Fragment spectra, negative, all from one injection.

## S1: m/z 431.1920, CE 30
57.0439 0.21
59.0138 1.00 C2H3O2-
87.0087 0.32 C3H3O3-
143.0725 0.32
255.1206 0.24
265.0987 0.21
Ion formula C20H31O10-; adduct and structure open. A better scan would help confirm this. The spectrum may be mixed. It comes off at 8.5 min.

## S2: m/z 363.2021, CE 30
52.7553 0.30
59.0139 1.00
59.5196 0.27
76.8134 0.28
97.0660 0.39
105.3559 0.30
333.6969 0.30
Ion formula C17H31O8-; adduct and structure open. Some main peaks are unassigned, so the spectrum may be mixed. The spectrum may be mixed. It comes off at 8.5 min.

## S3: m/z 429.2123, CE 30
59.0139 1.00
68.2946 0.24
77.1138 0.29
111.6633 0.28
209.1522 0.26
Ion formula C21H33O9-; adduct and structure open. A better scan would help confirm this. Some main peaks are unassigned, so the spectrum may be mixed. The spectrum may be mixed. It comes off at 8.5 min.

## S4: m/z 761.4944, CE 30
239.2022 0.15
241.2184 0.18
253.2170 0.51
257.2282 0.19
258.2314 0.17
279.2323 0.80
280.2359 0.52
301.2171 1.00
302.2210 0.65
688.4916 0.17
[M-H]- of PE 38:7, C43H72NO8P. The selected precursor is its M+1 isotope peak. It comes off at 8.5 min.

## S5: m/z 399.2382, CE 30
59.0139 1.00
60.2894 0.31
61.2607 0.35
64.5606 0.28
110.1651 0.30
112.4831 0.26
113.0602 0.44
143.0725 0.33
Ion formula C21H35O7-; adduct and structure open. The spectrum may be mixed. It comes off at 8.5 min.

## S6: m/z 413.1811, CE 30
59.0139 1.00 C2H3O2-
60.0014 0.25
83.6947 0.27
109.8820 0.30
147.3590 0.24
184.2449 0.25
Ion formula probably C20H29O9-. The spectrum may be mixed. It comes off at 8.5 min.

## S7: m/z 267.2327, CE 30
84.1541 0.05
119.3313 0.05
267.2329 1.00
Ion formula probably C17H31O2-. This ion alone may not settle the call. It comes off at 8.5 min.

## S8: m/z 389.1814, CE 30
58.8319 0.07
59.0138 1.00 C2H3O2-
305.3460 0.06
387.3842 0.06
Ion formula probably C18H29O9-. The spectrum may be mixed. It comes off at 8.5 min.

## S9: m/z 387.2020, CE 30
59.0138 1.00 C2H3O2-
87.0087 0.21 C3H3O3-
125.0582 0.15
179.8576 0.19
205.1574 0.14
216.1615 0.18
217.0652 0.17
341.7003 0.15
387.2016 0.48 C19H31O8- precursor
Ion formula C19H31O8-; adduct and structure open. A better scan would help confirm this. The spectrum may be mixed. It comes off at 8.5 min.

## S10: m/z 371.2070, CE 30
59.0137 1.00 C2H3O2-
61.5247 0.19
61.8236 0.18
83.3956 0.21
87.0085 0.23 C3H3O3-
123.2660 0.22
143.0717 0.24 C7H11O3-
178.7106 0.22
226.4818 0.20
Ion formula C19H31O7-; adduct and structure open. The spectrum may be mixed. It comes off at 8.5 min.

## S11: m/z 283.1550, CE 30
57.0345 0.94 C3H5O-
83.0502 0.73 C5H7O-
97.0658 0.54 C6H9O-
99.0449 1.00 C5H7O2-
139.0759 0.62 C8H11O2-
239.1997 0.66
283.1551 0.98 C15H23O5- precursor
Ion formula C15H23O5-; adduct and structure open. A better scan would help confirm this. The spectrum may be mixed. It comes off at 8.5 min.

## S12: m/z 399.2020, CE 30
59.0138 1.00 C2H3O2-
97.0662 0.25 C6H9O-
Ion formula C20H31O8-; adduct and structure open. A better scan would help confirm this. The spectrum may be mixed. It comes off at 8.5 min.

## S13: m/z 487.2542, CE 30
59.0138 1.00 C2H3O2-
87.0090 0.53 C3H3O3-
244.8479 0.27
248.7646 0.28
284.0656 0.27
Ion formula probably C24H39O10-. The spectrum may be mixed. It comes off at 8.5 min.

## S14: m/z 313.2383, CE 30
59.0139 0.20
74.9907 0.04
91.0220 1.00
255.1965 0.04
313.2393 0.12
Ion formula C18H33O4-; adduct and structure open. A better scan would help confirm this. Some main peaks are unassigned, so the spectrum may be mixed. The spectrum may be mixed. It comes off at 8.5 min.

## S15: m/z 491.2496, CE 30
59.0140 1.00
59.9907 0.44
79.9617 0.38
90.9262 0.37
Ion formula probably C23H39O11-. A better scan would help confirm this. Some main peaks are unassigned, so the spectrum may be mixed. It comes off at 8.5 min.

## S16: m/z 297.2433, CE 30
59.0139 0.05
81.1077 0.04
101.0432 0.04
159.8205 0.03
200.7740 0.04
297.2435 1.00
Ion formula C18H33O3-; adduct and structure open. The spectrum may be mixed. It comes off at 8.6 min.

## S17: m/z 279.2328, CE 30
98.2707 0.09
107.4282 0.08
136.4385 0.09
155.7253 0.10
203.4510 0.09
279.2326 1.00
Ion formula probably C18H31O2-. This ion alone may not settle the call. It comes off at 8.6 min.

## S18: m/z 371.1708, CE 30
59.0139 1.00 C2H3O2-
61.6630 0.28
63.7996 0.31
64.4357 0.30
87.0088 0.39 C3H3O3-
Ion formula C18H27O8-; adduct and structure open. The spectrum may be mixed. It comes off at 8.6 min.

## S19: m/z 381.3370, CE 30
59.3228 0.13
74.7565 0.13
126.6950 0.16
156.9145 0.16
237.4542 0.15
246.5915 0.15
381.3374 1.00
Ion formula probably C24H45O3-. A better scan would help confirm this. The spectrum may be mixed. It comes off at 8.6 min.

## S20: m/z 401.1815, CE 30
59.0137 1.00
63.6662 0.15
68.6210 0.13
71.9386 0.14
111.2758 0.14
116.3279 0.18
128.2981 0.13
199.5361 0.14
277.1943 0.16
Ion formula C19H29O9-; adduct and structure open. A better scan would help confirm this. Some main peaks are unassigned, so the spectrum may be mixed. The spectrum may be mixed. It comes off at 8.6 min.

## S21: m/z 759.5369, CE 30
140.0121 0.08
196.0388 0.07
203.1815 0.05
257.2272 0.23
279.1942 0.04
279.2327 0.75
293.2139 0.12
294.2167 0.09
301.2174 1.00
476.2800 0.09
Tentatively the lipid PE O-36:3;O2 (C41H78NO9P, [M-H]-). The selected precursor is its M+1 isotope peak. It comes off at 8.6 min.

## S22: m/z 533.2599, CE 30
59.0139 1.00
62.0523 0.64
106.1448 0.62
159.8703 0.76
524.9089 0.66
Ion formula probably C25H41O12-. This ion alone may not settle the call. Some main peaks are unassigned, so the spectrum may be mixed. The spectrum may be mixed. It comes off at 8.6 min.

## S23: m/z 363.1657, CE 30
57.0346 0.37 C3H5O-
59.0139 1.00 C2H3O2-
73.0296 0.26 C3H5O2-
97.0660 0.33 C6H9O-
187.7747 0.25
Ion formula probably C16H27O9-. The spectrum may be mixed. It comes off at 8.6 min.

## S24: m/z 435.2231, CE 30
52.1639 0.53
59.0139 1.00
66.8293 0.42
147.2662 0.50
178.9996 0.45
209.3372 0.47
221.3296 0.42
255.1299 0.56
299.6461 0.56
Ion formula probably C20H35O10-. A better scan would help confirm this. Some main peaks are unassigned, so the spectrum may be mixed. It comes off at 8.6 min.

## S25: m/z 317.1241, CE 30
57.0343 0.30 C3H5O-
59.0138 1.00 C2H3O2-
72.0665 0.16
87.0089 0.52 C3H3O3-
87.0455 0.19 C4H7O2-
95.0500 0.21 C6H7O-
99.0453 0.64 C5H7O2-
113.0612 0.26 C6H9O2-
138.1067 0.17
292.7005 0.16
Ion formula probably C14H21O8-. The spectrum may be mixed. It comes off at 8.6 min.

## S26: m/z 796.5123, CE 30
277.2169 1.00 C18H29O2-
281.2495 0.67 C18H33O2-
283.2656 0.60
303.2318 0.18
796.5190 0.30 C43H75NO10P- precursor
Tentatively the lipid PS 37:4 (C43H76NO10P, [M-H]-). It comes off at 8.6 min.

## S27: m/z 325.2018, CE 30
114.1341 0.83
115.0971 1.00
Ion formula probably C18H29O5-. This ion alone may not settle the call. The spectrum may be mixed. It comes off at 8.6 min.

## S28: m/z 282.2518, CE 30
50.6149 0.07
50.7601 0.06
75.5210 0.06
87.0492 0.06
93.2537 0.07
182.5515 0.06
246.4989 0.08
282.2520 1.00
Ion formula probably C18H33O2-. The selected precursor is its M+1 isotope peak. It comes off at 8.6 min.

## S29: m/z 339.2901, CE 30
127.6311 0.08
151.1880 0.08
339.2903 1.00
Ion formula probably C21H39O3-. A better scan would help confirm this. The spectrum may be mixed. It comes off at 8.6 min.

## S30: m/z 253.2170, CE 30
51.6141 0.09
74.8543 0.10
144.2866 0.10
176.4011 0.09
209.1545 0.56 C13H21O2- (loss of C3H8)
253.2169 1.00 C16H29O2- precursor
Likely formula C16H30O2 ([M-H]-, ion C16H29O2-). A better scan would help confirm this. The spectrum may be mixed. It comes off at 8.6 min.

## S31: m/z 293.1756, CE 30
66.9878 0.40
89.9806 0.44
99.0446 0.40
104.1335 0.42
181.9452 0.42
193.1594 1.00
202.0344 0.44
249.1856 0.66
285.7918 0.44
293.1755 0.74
Ion formula probably C17H25O4-. Some main peaks are unassigned, so the spectrum may be mixed. It comes off at 8.6 min.

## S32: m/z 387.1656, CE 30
59.0137 1.00 C2H3O2-
95.1943 0.22
Ion formula C18H27O9-; adduct and structure open. A better scan would help confirm this. The spectrum may be mixed. It comes off at 8.6 min.

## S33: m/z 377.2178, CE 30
59.0138 1.00 C2H3O2-
64.6916 0.37
97.0657 0.41 C6H9O-
236.8716 0.35
Ion formula C18H33O8-; adduct and structure open. It comes off at 8.6 min.

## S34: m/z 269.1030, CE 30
56.8907 0.55
72.9931 1.00 C2HO3-
99.0456 0.47 C5H7O2-
Ion formula probably C13H17O6-. The spectrum may be mixed. It comes off at 8.6 min.

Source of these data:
Organism: Caenorhabditis elegans
Instrument: Thermo Orbitrap ID-X Tribrid
Preparation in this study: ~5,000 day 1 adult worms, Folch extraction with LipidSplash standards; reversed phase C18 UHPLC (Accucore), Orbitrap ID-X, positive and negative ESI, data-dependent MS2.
This injection: genotype: osm-8(dr170) ptr-23(dr180) double mutant; material: whole worms (day 1 adults); method: negative mode lipidomics, C18; medium: NGM plates with OP50, 51 mM NaCl; time: day 1 adult
Project: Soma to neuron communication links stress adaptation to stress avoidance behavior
